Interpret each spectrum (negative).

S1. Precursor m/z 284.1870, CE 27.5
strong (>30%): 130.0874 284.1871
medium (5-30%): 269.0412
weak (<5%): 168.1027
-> C15H26NO4-; most likely C15H27NO4 as [M-H]-. No structure assigned. Confidence 0.73.
Peaks:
- m/z 284.1871 C15H26NO4- (precursor)
- m/z 168.1027 C9H14NO2-
- m/z 130.0874 C6H12NO2-
Ranked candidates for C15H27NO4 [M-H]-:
- 4-methyl-2-(9-oxononanoylamino)pentanoic acid, CC(C)CC(NC(=O)CCCCCCCC=O)C(=O)O, p=20%
- 6-(9-oxononanoylamino)hexanoic acid, O=CCCCCCCCC(=O)NCCCCCC(=O)O, p=6%
- something else, p=74%

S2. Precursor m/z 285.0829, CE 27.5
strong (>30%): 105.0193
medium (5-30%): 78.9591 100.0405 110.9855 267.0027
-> Tentative composition C9H17O10-. Confidence 0.81.
Peaks:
- m/z 105.0193 C3H5O4-

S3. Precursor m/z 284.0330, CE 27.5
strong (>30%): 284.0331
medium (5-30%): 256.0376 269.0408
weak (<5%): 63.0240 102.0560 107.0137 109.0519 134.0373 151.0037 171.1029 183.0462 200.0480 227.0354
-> Losses from the precursor: CO to 256.0376. By mass alone: 102.0560 C4H8NO2-, 63.0240 C5H3-.

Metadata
Source given for the study: Coptis chinensis
Acquired on: Q Exactive
Study: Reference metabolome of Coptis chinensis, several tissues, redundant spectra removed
